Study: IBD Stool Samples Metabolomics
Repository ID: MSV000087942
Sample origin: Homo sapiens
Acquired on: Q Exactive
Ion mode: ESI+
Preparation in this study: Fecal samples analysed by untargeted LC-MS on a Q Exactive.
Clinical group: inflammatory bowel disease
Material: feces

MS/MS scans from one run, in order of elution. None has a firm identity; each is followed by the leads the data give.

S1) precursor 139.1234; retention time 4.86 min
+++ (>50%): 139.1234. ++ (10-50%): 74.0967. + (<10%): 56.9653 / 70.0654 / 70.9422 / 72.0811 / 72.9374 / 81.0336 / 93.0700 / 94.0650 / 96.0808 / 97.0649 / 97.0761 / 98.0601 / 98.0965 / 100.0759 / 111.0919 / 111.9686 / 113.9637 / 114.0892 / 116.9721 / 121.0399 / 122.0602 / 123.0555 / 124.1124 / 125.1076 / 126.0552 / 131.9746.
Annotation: Best ion formula, uncertain: C8H15N2+. A better scan would help confirm this. (p = 0.86).
Peaks:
70.0654 = C4H8N+
72.0811 = C4H10N+
74.0967 = C4H12N+
93.0700 = C7H9+
94.0650 = C6H8N+
96.0808 = C6H10N+
97.0761 = C5H9N2+
98.0965 = C6H12N+
111.0919 = C6H11N2+
125.1076 = C7H13N2+
139.1234 = C8H15N2+ precursor

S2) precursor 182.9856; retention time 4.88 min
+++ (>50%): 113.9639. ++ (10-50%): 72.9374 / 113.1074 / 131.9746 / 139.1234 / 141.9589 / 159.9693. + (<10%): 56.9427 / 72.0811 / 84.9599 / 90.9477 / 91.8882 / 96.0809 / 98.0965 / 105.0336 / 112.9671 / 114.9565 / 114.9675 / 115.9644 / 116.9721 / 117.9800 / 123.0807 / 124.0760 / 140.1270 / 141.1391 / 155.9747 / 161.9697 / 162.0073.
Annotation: Likely inorganic or metal-containing ion. (p = 0.80)

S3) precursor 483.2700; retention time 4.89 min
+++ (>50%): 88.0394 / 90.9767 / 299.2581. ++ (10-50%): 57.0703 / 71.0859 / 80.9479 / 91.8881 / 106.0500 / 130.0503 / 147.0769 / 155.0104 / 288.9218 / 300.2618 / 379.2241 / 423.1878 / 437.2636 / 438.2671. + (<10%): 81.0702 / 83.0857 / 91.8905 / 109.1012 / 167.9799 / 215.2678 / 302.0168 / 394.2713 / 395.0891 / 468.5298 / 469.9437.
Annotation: Mass differences fit CH2O2 to 437.2636. Small ions: 147.0769 C5H11N2O3+, 130.0503 C5H8NO3+, 109.1012 C8H13+, 106.0500 C3H8NO3+, 88.0394 C3H6NO2+, 83.0857 C6H11+, 81.0702 C6H9+, 71.0859 C5H11+, 57.0703 C4H9+. No formula scored well. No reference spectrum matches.

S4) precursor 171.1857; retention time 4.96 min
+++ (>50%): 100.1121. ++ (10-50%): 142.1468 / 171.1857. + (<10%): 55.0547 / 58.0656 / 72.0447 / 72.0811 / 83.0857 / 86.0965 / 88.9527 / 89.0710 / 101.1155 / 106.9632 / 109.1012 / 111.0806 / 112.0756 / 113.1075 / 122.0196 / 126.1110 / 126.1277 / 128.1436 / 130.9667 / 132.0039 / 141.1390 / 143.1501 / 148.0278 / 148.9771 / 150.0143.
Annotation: C10H23N2+; most likely C10H22N2 as [M+H]+. No structure assigned. (p = 0.89).
Ranked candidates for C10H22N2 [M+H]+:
N,N,N',N'-tetraethylethene-1,2-diamine, CCN(C=CN(CC)CC)CC 0.17
none of these 0.83
Peaks:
72.0811 = C4H10N+
86.0965 = C5H12N+
100.1121 = C6H14N+
113.1075 = C6H13N2+
128.1436 = C8H18N+
171.1857 = C10H23N2+ precursor

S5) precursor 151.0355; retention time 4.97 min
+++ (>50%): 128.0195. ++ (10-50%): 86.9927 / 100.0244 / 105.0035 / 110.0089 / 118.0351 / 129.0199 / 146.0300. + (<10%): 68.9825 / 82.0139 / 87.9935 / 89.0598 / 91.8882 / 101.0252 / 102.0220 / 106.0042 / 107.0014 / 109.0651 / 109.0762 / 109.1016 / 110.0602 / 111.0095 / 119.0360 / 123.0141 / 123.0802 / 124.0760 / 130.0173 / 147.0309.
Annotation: Probably not a sample metabolite as such: magnesium adduct ion, MgC5H7N2O2+. (p = 0.79)

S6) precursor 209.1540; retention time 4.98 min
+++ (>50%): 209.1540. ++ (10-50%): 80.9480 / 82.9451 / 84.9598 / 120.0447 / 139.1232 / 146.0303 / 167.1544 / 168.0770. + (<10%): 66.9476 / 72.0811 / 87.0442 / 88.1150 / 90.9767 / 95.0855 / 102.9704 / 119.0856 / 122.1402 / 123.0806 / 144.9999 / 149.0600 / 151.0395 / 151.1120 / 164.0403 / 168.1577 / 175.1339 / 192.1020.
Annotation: Best ion formula, uncertain: C13H21O2+. A better scan would help confirm this. Much of the strong signal is not assigned to this ion.

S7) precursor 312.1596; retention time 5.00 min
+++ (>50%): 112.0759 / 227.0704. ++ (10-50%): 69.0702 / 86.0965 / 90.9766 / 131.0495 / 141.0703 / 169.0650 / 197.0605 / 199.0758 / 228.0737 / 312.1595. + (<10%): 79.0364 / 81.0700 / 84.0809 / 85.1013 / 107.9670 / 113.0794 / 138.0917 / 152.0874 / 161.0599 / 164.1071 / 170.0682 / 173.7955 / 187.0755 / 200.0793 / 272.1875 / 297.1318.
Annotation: [M+H]+ of C19H21NO3, probably Piperettine, O=C(C=CC=CC=Cc1ccc2c(c1)OCO2)N1CCCCC1. Class: Benzodioxoles. (p = 0.72).
Ranked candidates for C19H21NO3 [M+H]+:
Piperettine, O=C(C=CC=CC=Cc1ccc2c(c1)OCO2)N1CCCCC1 0.72
none of these 0.28
Peaks:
69.0702 = C5H9+
84.0809 = C5H10N+ tetrahydropyridinium (piperidine type)
86.0965 = C5H12N+ (piece *N1CCCCC1)
112.0759 = C6H10NO+ (piece *C(=O)N1CCCCC1)
131.0495 = C9H7O+
141.0703 = C11H9+
161.0599 = C10H9O2+
169.0650 = C12H9O+
197.0605 = C13H9O2+
199.0758 = C13H11O2+ (piece *C=CC=CC=Cc1ccc2c(c1)OCO2)
227.0704 = C14H11O3+ (piece *C(=O)C=CC=CC=Cc1ccc2c(c1)OCO2)
312.1595 = C19H22NO3+ precursor

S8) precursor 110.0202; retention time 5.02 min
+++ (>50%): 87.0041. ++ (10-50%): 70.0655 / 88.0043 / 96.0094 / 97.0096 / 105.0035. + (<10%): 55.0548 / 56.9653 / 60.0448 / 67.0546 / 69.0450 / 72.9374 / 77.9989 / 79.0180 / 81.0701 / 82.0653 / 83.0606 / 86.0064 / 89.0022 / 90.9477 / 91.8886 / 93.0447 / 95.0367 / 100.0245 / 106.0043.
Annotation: Probably not a sample metabolite as such: magnesium adduct ion, MgC2H4N3O+. (p = 0.91)

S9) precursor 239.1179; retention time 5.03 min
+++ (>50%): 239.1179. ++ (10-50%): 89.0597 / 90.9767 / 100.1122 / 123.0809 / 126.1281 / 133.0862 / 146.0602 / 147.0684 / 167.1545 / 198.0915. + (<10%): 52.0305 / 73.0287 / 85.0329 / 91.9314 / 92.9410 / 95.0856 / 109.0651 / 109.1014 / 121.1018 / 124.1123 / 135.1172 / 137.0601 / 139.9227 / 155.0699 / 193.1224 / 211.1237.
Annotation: Best ion formula, uncertain: C15H15N2O+. A better scan would help confirm this.

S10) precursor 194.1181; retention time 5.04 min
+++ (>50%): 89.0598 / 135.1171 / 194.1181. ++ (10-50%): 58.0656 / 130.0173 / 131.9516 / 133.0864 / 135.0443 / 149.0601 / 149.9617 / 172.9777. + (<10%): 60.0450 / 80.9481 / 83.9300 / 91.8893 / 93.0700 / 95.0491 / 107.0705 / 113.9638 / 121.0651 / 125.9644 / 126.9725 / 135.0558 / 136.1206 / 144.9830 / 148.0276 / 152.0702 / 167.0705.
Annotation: Best ion formula, uncertain: C11H16NO2+. A better scan would help confirm this. (p = 0.78).
Ranked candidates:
(3-carboxyphenyl)methyl-trimethylazanium, C[N+](C)(C)Cc1cccc(C(=O)O)c1 as [M]+ 0.24
(4-carboxyphenyl)methyl-trimethylazanium, C[N+](C)(C)Cc1ccc(C(=O)O)cc1 as [M]+ 0.13
1,3-Benzodioxolylbutanamine, CCC(N)Cc1ccc2c(c1)OCO2 as [M+H]+ 0.05
none of these 0.58
Peaks:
58.0656 = C3H8N+
60.0450 = C2H6NO+
93.0700 = C7H9+
95.0491 = C6H7O+
121.0651 = C8H9O+
135.0443 = C8H7O2+
135.1171 = C10H15+
149.0601 = C9H9O2+
152.0702 = C8H10NO2+
194.1181 = C11H16NO2+ precursor

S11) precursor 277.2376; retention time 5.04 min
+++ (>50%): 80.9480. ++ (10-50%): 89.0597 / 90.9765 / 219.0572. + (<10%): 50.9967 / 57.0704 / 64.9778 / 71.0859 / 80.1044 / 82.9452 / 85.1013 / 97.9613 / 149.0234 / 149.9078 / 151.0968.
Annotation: Composition C15H33O4+; not identified further. Much of the strong signal is not assigned to this ion.

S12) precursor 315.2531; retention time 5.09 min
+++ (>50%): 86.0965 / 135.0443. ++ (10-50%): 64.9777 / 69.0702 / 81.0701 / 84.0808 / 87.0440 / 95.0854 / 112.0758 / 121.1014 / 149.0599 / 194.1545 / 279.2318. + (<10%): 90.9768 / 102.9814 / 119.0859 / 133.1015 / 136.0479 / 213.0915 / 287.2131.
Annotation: Mass differences fit 2 H2O to 279.2318. Small ions: 112.0758 C6H10NO+, 95.0854 C7H11+, 87.0440 C4H7O2+, 86.0965 C5H12N+, 84.0808 C5H10N+, 81.0701 C6H9+, 69.0702 C5H9+. No formula scored well. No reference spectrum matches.

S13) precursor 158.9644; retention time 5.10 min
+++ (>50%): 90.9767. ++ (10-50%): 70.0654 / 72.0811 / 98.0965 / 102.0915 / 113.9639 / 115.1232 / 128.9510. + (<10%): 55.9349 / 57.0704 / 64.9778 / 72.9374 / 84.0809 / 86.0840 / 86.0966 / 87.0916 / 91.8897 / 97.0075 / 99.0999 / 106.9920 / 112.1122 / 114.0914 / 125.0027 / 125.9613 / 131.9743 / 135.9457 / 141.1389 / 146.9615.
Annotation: No formula scored well. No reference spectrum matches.

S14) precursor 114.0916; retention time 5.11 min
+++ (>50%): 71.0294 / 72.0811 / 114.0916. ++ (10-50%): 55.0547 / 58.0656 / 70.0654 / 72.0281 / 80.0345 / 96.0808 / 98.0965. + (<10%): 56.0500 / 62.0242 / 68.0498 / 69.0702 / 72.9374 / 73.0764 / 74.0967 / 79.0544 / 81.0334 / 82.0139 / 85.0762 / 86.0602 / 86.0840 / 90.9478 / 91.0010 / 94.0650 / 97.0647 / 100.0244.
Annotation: C6H12NO+; most likely C6H11NO as [M+H]+. No structure assigned. (p = 0.72).
Peaks:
55.0547 = C4H7+
58.0656 = C3H8N+
69.0702 = C5H9+
70.0654 = C4H8N+
72.0811 = C4H10N+
79.0544 = C6H7+
86.0602 = C4H8NO+
96.0808 = C6H10N+
114.0916 = C6H12NO+ precursor

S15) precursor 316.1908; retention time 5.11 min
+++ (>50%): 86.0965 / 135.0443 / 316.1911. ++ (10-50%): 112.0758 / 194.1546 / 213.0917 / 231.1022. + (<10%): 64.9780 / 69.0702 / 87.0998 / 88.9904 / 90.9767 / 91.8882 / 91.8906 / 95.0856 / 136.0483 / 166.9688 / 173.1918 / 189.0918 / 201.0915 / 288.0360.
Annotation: [M+H]+ of C19H25NO3, probably piperettine, O=C(CCCCC=Cc1ccc2c(c1)OCO2)N1CCCCC1. Class: Benzodioxoles. (p = 0.78).
Ranked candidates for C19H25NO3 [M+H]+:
piperettine, O=C(CCCCC=Cc1ccc2c(c1)OCO2)N1CCCCC1 0.78
none of these 0.22
Peaks:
69.0702 = C5H9+
86.0965 = C5H12N+ (piece *N1CCCCC1)
95.0856 = C7H11+
112.0758 = C6H10NO+ (piece *C(=O)N1CCCCC1)
135.0443 = C8H7O2+
189.0918 = C12H13O2+ (piece *CCCC=Cc1ccc2c(c1)OCO2)
194.1546 = C12H20NO+ (piece *C=CCCCCC(=O)N1CCCCC1)
201.0915 = C13H13O2+
213.0917 = C14H13O2+
231.1022 = C14H15O3+ (piece *C(=O)CCCCC=Cc1ccc2c(c1)OCO2)
316.1911 = C19H26NO3+ precursor
